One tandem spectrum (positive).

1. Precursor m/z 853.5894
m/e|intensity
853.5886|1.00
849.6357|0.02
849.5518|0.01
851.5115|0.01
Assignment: Tentative composition C42H86NaO15+. This ion alone may not settle the call. Observed at 6.8 min.
